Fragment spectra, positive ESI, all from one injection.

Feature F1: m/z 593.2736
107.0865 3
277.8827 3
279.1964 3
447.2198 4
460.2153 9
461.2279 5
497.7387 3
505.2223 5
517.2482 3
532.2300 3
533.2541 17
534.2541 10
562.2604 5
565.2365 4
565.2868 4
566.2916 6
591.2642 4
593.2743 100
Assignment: Tentative composition C35H37N4O5+. This scan alone may not settle the call. Eluted at 12.2 min.

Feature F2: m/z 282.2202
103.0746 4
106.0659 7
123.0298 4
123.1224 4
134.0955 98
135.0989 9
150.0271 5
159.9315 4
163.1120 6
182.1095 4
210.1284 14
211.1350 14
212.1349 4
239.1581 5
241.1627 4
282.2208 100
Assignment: Likely formula C20H27N ([M+H]+, ion C20H28N+). This scan alone may not settle the call. (p = 0.82). Eluted at 12.2 min.
Peak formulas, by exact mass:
- 134.0955 = C9H12N+
- 211.1350 = C15H17N+•
- 282.2208 = C20H28N+ (precursor)

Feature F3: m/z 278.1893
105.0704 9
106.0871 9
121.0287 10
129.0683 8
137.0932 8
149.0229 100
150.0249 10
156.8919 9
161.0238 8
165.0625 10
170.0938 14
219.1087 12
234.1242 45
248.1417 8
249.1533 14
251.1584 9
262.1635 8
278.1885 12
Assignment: Tentative composition C20H24N+. This scan alone may not settle the call. Much of the strong signal is not assigned to this ion. Eluted at 12.3 min.

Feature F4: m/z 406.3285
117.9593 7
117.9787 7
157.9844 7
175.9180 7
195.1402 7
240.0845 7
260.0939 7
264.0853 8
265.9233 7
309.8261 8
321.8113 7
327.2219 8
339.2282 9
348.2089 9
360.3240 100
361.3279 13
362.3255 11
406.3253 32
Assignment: The ion is C23H45NNaO3+. This ion alone may not settle the call. Eluted at 12.6 min.

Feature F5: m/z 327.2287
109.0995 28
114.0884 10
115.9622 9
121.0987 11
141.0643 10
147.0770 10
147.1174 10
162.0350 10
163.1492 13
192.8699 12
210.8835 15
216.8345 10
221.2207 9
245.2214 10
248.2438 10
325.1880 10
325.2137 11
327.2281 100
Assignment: Tentative composition C20H32NaO2+. This scan alone may not settle the call. Eluted at 12.6 min.

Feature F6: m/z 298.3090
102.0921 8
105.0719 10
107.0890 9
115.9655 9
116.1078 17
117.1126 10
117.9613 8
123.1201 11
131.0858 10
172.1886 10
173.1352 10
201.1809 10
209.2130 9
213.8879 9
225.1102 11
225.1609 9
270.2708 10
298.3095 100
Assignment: Tentative composition C19H40NO+. This scan alone may not settle the call. Eluted at 12.9 min.

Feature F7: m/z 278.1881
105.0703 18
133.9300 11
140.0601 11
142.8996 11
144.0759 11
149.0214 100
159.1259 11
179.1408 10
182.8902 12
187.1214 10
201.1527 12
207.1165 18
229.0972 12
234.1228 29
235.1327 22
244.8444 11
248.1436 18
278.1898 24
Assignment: Unknown. Eluted at 12.9 min.

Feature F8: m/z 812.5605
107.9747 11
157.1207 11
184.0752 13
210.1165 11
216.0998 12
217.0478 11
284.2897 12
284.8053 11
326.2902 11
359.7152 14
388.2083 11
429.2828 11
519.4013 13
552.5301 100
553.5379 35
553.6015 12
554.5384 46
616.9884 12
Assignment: Likely formula C41H82NO12P ([M+H]+, ion C41H83NO12P+). This scan alone may not settle the call. (p = 0.70). Eluted at 13.0 min.
Peak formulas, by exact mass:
- 157.1207 = C9H17O2+
- 184.0752 = C12H10NO+
- 217.0478 = C12H9O4+
- 388.2083 = C15H35NO8P+
- 429.2828 = C23H41O7+
- 552.5301 = C35H70NO3+

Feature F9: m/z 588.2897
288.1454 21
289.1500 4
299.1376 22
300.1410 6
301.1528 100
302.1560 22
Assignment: Tentative composition C33H39N4O6+. The selected precursor is its M+1 isotope peak. (p = 0.65). Eluted at 13.3 min.

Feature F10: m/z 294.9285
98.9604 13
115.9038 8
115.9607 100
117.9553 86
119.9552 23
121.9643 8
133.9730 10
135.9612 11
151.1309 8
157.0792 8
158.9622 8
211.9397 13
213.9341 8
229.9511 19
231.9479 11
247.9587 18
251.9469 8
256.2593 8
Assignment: Likely inorganic or metal-containing ion. (p = 0.65). Eluted at 15.1 min.

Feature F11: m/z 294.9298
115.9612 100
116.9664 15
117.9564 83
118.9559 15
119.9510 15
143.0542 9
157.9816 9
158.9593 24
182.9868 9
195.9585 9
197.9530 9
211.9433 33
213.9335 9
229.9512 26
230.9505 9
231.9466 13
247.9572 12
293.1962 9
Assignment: Likely inorganic or metal-containing ion. (p = 0.65). Eluted at 15.5 min.

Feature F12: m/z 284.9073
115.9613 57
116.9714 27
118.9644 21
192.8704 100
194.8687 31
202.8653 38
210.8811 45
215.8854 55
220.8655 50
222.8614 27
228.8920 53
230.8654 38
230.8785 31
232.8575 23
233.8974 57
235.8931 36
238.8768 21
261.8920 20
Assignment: Likely inorganic or metal-containing ion. (p = 0.80). Eluted at 15.9 min.

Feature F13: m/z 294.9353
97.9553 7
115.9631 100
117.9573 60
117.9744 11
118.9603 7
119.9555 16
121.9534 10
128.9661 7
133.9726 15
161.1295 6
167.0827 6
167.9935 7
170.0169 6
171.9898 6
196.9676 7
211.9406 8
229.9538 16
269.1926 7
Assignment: Likely inorganic or metal-containing ion. (p = 0.65). Eluted at 16.0 min.

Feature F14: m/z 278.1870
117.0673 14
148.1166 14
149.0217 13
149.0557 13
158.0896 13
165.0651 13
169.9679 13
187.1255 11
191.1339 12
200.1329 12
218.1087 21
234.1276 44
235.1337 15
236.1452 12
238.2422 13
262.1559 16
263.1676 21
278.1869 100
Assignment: No confident match or formula. Eluted at 16.0 min.

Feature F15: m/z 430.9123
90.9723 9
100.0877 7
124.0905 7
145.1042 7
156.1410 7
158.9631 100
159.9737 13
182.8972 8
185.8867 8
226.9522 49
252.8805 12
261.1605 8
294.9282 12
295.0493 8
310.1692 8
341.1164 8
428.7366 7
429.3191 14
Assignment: Likely inorganic or metal-containing ion. This scan alone may not settle the call. (p = 0.71). Eluted at 16.2 min.

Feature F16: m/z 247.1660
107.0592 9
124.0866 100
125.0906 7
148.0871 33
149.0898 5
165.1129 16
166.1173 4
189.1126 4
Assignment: Tentative composition C12H19N6+. This scan alone may not settle the call. (p = 0.81). Eluted at 16.2 min.
Peak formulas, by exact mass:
- 107.0592 = C6H7N2+
- 124.0866 = C6H10N3+
- 148.0871 = C8H10N3+
- 165.1129 = C8H13N4+
- 189.1126 = C10H13N4+

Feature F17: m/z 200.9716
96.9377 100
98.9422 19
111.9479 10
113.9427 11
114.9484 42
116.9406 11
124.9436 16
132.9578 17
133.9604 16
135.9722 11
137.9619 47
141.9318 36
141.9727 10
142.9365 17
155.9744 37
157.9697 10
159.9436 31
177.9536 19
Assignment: Likely inorganic or metal-containing ion. (p = 0.65). Eluted at 16.3 min.

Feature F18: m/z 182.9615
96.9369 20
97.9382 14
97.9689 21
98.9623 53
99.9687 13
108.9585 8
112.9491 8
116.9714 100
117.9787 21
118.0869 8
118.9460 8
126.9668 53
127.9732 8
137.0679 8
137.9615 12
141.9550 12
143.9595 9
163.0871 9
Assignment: Likely inorganic or metal-containing ion. (p = 0.80). Eluted at 16.3 min.

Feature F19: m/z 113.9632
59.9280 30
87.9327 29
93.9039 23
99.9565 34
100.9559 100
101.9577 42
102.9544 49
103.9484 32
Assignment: Likely inorganic or metal-containing ion. (p = 0.80). Eluted at 16.4 min.

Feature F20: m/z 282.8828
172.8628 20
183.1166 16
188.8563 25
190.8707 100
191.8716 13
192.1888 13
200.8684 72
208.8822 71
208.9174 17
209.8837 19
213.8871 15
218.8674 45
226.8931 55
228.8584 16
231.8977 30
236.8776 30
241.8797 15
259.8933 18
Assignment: Likely inorganic or metal-containing ion. (p = 0.80). Eluted at 16.5 min.

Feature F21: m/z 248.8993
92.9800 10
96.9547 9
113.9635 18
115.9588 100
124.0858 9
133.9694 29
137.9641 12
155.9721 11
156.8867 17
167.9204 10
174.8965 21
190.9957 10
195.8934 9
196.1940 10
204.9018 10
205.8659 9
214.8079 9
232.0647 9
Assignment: Likely inorganic or metal-containing ion. (p = 0.65). Eluted at 16.6 min.

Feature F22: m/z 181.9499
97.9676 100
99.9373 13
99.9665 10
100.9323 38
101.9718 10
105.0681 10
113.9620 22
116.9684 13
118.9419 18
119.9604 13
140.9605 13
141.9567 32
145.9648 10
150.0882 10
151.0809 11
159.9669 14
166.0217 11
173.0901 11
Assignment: Likely inorganic or metal-containing ion. (p = 0.65). Eluted at 17.0 min.

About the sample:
Organisms in the study include: Homo sapiens, Rattus norvegicus
Acquired on: maXis
Preparation in this study: Stool extracts, C18 reversed-phase UHPLC, Bruker maXis Impact QTOF, positive polarity LC-MS/MS.
Material: stool
Method: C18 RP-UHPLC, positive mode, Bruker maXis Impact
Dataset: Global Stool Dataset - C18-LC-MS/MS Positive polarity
